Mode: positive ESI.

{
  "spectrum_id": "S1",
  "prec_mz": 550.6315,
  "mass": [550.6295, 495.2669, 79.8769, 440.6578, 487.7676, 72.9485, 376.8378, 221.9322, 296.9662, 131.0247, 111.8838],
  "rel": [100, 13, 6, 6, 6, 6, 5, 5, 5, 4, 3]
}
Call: Reads as inorganic or metal-containing ion. Collision energy 20.

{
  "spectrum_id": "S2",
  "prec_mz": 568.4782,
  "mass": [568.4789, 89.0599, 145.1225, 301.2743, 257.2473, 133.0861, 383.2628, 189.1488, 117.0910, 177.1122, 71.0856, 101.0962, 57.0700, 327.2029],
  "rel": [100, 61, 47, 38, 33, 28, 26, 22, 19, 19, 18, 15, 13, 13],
  "label": ["C30H66NO8+ (precursor)", "", "C8H17O2+", "C18H37O3+", "C16H33O2+", "", "", "C10H21O3+", "C6H13O2+", "", "C5H11+", "C6H13O+", "C4H9+", ""]
}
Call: Tentatively CCCCCCCCCCCCOCCOCCOCCOCCOCCOCCOCCOCCCC or a related isomer (C30H62O8, [M+NH4]+). Class: Organooxygen compounds. Collision energy 20.
Ranked candidates for C30H62O8 [M+NH4]+: CCCCCCCCCCCCOCCOCCOCCOCCOCCOCCOCCOCCCC, p=0.23; not listed, p=0.77

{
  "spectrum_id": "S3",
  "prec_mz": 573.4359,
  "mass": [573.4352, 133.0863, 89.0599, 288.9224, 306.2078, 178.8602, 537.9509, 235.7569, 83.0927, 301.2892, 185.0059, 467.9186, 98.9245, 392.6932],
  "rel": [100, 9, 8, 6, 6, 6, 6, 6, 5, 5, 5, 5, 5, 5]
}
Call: Composition C30H62NaO8+; not identified further. Another ion of the same compound would help confirm this. Collision energy 20.

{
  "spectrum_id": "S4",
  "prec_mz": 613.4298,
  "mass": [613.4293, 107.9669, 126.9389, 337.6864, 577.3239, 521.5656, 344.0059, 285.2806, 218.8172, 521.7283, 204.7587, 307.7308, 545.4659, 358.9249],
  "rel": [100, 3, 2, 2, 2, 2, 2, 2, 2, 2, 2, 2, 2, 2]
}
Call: Composition C32H62NaO9+; not identified further. Another ion of the same compound would help confirm this. Collision energy 20.

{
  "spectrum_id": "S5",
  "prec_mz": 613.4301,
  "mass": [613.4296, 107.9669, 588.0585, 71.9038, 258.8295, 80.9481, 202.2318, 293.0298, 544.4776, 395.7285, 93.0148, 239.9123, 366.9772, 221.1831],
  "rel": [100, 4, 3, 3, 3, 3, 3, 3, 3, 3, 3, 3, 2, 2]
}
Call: Composition C32H62NaO9+; not identified further. Another ion of the same compound would help confirm this. Collision energy 20.

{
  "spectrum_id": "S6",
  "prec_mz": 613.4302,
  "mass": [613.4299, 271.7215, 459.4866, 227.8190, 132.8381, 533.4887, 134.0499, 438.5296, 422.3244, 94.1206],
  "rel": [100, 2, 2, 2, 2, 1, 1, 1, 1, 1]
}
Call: Composition C32H62NaO9+; not identified further. Another ion of the same compound would help confirm this. Collision energy 20.

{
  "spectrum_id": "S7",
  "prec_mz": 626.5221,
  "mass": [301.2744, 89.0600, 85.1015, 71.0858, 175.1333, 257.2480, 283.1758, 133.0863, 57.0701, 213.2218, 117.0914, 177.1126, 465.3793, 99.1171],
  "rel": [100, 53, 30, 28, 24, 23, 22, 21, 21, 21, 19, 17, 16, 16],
  "label": ["C18H37O3+", "", "C6H13+", "C5H11+", "C9H19O3+", "C16H33O2+", "C12H27O7+", "", "C4H9+", "C14H29O+", "C6H13O2+", "", "C25H53O7+", "C7H15+"]
}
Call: Best ion formula, uncertain: C33H72NO9+. The call may need more than this one scan. Collision energy 20.

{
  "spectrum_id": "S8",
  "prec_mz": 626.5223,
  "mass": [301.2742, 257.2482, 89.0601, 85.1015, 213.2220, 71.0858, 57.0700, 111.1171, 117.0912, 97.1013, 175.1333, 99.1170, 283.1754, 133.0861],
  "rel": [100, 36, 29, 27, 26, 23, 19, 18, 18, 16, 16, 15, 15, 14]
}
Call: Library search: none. Formula: undetermined. Small ions: 133.0861 C6H13O3+, 117.0912 C6H13O2+, 111.1171 C8H15+, 99.1170 C7H15+, 97.1013 C7H13+, 89.0601 C4H9O2+, 85.1015 C6H13+, 71.0858 C5H11+, 57.0700 C4H9+. Collision energy 20.

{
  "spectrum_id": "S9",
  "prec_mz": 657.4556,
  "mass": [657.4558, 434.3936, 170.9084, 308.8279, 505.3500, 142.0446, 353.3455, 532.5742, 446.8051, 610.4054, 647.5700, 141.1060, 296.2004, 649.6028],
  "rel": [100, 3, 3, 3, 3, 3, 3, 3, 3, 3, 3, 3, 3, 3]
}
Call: Composition C34H66NaO10+; not identified further. Another ion of the same compound would help confirm this. Collision energy 20.

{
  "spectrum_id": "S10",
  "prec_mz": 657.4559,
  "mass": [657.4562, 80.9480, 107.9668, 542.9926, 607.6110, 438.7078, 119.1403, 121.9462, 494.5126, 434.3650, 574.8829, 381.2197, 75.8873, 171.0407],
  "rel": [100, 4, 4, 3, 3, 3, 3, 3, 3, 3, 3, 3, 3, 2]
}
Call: Composition C34H66NaO10+; not identified further. Another ion of the same compound would help confirm this. Collision energy 20.

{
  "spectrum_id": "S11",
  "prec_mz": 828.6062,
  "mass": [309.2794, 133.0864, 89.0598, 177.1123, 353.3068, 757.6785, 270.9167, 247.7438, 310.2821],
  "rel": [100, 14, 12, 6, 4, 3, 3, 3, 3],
  "label": ["C20H37O2+", "C6H13O3+", "C4H9O2+", "C8H17O4+", "", "", "", "", ""]
}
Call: Tentatively CCCCCCCCC=CCCCCCCCC(=O)OCCOCCOCCOCCOCCOCCOCCOCCOCCOCCOCCOCCO or a related isomer (C42H82O14, [M+NH4]+). Collision energy 20.
Ranked candidates for C42H82O14 [M+NH4]+: CCCCCCCCC=CCCCCCCCC(=O)OCCOCCOCCOCCOCCOCCOCCOCCOCCOCCOCCOCCO, p=0.65; not listed, p=0.35

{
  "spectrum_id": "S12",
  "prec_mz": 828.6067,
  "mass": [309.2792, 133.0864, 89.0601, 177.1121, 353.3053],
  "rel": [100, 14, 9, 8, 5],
  "label": ["C20H37O2+", "C6H13O3+", "C4H9O2+", "C8H17O4+", "C22H41O3+"]
}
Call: Tentatively CCCCCCCCC=CCCCCCCCC(=O)OCCOCCOCCOCCOCCOCCOCCOCCOCCOCCOCCOCCO or a related isomer (C42H82O14, [M+NH4]+). Collision energy 20.
Ranked candidates for C42H82O14 [M+NH4]+: CCCCCCCCC=CCCCCCCCC(=O)OCCOCCOCCOCCOCCOCCOCCOCCOCCOCCOCCOCCO, p=0.64; not listed, p=0.36

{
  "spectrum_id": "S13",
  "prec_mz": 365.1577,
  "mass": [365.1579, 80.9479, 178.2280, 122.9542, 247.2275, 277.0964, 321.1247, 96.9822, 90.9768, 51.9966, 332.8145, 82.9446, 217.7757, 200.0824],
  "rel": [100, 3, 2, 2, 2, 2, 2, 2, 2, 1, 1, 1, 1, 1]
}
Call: Composition C14H30KO8+; not identified further. Another ion of the same compound would help confirm this. Collision energy 25.

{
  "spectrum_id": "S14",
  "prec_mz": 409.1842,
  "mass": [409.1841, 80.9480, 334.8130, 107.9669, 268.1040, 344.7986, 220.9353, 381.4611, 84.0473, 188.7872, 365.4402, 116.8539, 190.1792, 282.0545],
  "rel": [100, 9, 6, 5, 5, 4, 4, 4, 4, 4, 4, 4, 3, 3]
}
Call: Composition C16H34KO9+; not identified further. Another ion of the same compound would help confirm this. Collision energy 25.

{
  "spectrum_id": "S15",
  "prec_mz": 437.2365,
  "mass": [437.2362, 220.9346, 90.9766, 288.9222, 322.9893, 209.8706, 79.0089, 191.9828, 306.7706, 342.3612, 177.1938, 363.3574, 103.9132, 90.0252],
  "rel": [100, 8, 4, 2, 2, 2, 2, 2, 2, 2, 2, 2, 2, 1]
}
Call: Best ion formula, uncertain: C18H38NaO10+. Another ion of the same compound would help confirm this. Collision energy 25.

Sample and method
Source given for the study: Homo sapiens
Dataset: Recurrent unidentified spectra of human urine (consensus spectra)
